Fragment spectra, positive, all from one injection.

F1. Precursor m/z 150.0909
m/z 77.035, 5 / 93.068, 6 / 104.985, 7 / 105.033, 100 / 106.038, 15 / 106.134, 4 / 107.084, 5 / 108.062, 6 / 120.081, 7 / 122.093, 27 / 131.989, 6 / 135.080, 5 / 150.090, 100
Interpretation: Neutral losses: C2H7N to 105.033. Ranked ion formulas (unconfirmed): C9H12NO+, score 0.24. Retention 3.4 min.

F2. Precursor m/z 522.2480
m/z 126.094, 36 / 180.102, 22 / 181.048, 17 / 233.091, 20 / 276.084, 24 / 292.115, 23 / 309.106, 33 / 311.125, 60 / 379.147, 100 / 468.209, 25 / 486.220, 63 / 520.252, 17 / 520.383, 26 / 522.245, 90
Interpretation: Unassigned. Retention 3.2 min.

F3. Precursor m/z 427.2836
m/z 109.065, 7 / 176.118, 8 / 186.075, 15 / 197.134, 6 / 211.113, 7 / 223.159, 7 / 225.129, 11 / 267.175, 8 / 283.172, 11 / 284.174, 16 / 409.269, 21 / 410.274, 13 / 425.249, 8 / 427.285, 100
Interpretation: Tentative composition C27H39O4+. Retention 5.0 min.

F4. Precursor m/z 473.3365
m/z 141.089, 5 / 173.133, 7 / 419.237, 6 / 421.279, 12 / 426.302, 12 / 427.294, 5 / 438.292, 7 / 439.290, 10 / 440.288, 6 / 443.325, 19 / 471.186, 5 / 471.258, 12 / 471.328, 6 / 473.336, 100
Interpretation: Tentative composition C28H45N2O4+. This scan alone may not settle the call. Retention 4.2 min.

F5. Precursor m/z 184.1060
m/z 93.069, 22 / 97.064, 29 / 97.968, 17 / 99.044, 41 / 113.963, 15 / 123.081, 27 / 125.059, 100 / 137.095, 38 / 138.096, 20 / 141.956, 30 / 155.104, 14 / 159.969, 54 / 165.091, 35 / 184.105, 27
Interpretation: Low-mass fragments fit 125.059 C7H9O2+, 99.044 C5H7O2+, 97.064 C6H9O+. Retention 1.6 min.

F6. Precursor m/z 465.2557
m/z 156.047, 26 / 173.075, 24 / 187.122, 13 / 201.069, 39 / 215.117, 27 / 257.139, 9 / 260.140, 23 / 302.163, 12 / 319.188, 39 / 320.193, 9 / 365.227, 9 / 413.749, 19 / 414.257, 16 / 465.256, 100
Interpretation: Not annotated. Retention 2.6 min.

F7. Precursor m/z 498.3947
m/z 84.080, 5 [C5H10N+] / 109.065, 13 [C7H9O+] / 133.101, 3 [C10H13+] / 177.121, 3 / 181.089, 3 / 357.278, 3 [C24H37O2+] / 374.305, 54 [C24H40NO2+] / 375.306, 15 / 398.308, 4 / 399.290, 3 / 463.369, 4 / 483.289, 3 / 496.353, 5 / 498.395, 100 [C32H52NO3+ precursor]
Interpretation: Tentative composition C32H52NO3+. (p = 0.57). Retention 4.9 min.

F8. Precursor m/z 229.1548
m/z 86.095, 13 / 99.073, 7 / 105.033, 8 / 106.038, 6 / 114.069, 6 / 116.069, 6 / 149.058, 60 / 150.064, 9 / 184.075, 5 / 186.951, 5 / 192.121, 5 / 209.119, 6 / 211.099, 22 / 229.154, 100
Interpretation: The ion is C11H21N2O3+. This scan alone may not settle the call. Retention 0.7 min.

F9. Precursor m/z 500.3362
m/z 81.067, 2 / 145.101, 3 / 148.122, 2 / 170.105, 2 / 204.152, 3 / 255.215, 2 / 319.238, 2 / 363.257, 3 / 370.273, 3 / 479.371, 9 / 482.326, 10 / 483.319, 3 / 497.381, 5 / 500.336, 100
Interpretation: Tentative composition C30H46NO5+. This scan alone may not settle the call. Retention 5.2 min.

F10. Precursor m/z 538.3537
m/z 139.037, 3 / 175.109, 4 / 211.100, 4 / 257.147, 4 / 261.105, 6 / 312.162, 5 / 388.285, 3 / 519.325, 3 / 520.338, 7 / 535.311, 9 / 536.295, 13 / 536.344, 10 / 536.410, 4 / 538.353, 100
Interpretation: No annotation. Retention 3.9 min.

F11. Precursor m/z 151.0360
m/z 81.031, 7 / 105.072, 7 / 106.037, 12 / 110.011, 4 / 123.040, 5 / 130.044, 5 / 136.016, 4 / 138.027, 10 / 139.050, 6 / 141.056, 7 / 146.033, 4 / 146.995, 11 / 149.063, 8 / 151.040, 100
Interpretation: Neutral losses: CO to 123.040. Retention 1.1 min.

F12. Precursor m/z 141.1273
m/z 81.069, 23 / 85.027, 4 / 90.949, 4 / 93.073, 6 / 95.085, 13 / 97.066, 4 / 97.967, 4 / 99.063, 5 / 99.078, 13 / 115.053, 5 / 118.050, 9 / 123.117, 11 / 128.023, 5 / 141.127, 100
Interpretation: C9H17O+; most likely C9H16O as [M+H]+. No structure assigned. Retention 2.7 min.

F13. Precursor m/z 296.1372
m/z 128.066, 3 / 153.070, 3 / 155.086, 3 / 156.087, 3 / 165.067, 5 / 181.068, 4 / 183.079, 7 [C13H11O+] / 184.084, 3 / 189.113, 4 / 211.075, 100 [C14H11O2+ (CH8N3Na lost)] / 212.079, 19 / 237.093, 3 / 277.216, 7 / 296.140, 4
Interpretation: Tentative composition C15H19N3NaO2+. (p = 0.68). Retention 4.5 min.

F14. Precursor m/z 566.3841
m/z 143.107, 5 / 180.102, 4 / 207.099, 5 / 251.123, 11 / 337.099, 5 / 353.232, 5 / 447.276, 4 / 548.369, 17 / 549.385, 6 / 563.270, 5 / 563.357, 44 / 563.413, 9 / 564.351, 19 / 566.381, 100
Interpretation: Tentative composition C35H52NO5+. Retention 4.4 min.

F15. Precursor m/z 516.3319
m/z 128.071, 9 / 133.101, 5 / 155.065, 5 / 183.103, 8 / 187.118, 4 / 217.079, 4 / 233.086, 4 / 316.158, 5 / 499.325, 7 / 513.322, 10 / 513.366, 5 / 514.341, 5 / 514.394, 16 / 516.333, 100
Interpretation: Low-mass fragments fit 133.101 C10H13+, 128.071 C6H10NO2+. Retention 4.9 min.

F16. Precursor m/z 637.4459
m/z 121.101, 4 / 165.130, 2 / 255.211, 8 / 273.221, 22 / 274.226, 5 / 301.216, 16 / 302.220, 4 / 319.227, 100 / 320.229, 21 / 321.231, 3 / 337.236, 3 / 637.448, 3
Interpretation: The ion is C40H61O6+. Retention 5.2 min.

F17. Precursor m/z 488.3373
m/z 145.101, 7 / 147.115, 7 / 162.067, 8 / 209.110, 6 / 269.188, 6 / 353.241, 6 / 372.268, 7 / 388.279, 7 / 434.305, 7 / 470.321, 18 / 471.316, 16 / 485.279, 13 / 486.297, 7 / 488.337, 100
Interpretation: Tentative composition C29H46NO5+. Retention 4.9 min.

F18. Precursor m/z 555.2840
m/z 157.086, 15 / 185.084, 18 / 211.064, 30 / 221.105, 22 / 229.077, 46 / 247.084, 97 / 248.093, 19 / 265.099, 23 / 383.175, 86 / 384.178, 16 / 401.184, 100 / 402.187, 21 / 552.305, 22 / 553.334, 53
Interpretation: Unassigned. Retention 3.6 min.

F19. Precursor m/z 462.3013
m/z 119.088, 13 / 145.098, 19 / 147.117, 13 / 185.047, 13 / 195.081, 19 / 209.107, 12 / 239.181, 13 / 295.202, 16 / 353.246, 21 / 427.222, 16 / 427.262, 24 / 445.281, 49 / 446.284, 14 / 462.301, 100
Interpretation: Neutral losses: H2O + NH3 to 427.262. Low-mass fragments fit 147.117 C11H15+. Retention 4.3 min.

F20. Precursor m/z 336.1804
m/z 130.065, 68 [C9H8N+] / 147.121, 8 / 149.059, 21 [C9H9O2+] / 150.063, 16 / 170.058, 8 [C11H8NO+] / 176.070, 100 [C10H10NO2+] / 222.075, 35 [C11H12NO4+] / 267.058, 9 / 290.177, 33 / 292.235, 8 / 293.087, 10 / 295.725, 8 / 317.115, 10 / 336.178, 48 [C18H26NO5+ precursor]
Interpretation: C18H26NO5+; most likely C18H25NO5 as [M+H]+. No structure assigned. (p = 0.83). Retention 3.5 min.

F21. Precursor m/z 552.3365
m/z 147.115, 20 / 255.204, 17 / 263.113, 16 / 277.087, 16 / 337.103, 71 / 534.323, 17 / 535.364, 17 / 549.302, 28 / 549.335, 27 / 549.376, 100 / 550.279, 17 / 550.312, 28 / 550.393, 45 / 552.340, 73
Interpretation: Neutral losses: H2O to 534.323. Retention 4.5 min.

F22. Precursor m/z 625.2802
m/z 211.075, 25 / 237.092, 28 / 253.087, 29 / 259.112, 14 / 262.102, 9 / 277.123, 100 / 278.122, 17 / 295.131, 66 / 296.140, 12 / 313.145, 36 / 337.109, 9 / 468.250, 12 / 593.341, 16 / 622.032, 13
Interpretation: Tentative composition C38H41O8+. Another ion of the same compound would help confirm this. Retention 3.6 min.

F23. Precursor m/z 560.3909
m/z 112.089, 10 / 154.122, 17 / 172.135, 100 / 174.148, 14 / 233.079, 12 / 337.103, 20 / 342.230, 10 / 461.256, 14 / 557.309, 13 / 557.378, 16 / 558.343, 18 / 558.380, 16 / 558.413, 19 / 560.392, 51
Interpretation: Low-mass fragments fit 174.148 C9H20NO2+, 154.122 C9H16NO+. Retention 4.3 min.

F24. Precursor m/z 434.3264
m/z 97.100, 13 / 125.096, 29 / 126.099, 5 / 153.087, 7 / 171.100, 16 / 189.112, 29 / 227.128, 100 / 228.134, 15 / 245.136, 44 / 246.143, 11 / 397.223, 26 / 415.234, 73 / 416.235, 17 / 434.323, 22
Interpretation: Tentative composition C26H44NO4+. Retention 4.2 min.

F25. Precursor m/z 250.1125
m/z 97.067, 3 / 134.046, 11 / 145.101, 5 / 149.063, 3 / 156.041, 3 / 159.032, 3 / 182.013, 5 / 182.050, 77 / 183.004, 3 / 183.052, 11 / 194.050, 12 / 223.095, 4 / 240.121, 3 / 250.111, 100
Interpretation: The ion is C11H16N5S+. This scan alone may not settle the call. Retention 3.8 min.

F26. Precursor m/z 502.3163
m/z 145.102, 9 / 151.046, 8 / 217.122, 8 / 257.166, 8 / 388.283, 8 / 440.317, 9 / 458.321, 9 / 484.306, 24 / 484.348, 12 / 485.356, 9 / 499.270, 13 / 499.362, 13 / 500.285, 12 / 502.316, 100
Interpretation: Tentative composition C29H44NO6+. Retention 4.7 min.

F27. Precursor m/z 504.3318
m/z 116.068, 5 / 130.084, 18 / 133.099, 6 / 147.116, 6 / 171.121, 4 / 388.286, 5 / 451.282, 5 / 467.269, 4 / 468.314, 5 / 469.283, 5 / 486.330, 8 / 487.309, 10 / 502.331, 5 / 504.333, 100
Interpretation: Tentative composition C29H46NO6+. Retention 4.5 min.

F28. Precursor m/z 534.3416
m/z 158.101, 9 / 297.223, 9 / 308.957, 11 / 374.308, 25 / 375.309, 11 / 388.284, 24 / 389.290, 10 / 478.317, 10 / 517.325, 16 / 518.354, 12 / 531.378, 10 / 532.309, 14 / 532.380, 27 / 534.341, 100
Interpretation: Tentative composition C30H48NO7+. This scan alone may not settle the call. Retention 4.3 min.

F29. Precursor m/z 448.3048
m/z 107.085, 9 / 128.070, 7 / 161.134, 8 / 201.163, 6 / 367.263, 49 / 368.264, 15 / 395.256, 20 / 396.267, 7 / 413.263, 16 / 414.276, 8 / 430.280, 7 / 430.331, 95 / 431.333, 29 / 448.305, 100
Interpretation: Low-mass fragments fit 128.070 C6H10NO2+, 107.085 C8H11+. Retention 3.5 min.

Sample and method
Species: Homo sapiens
MS platform: maXis
Study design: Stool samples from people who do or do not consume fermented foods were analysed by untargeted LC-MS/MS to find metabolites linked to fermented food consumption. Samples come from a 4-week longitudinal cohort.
Material: feces
Title: Danone fermentation study
Keywords: fecal, fermentation, fermented foods
Repository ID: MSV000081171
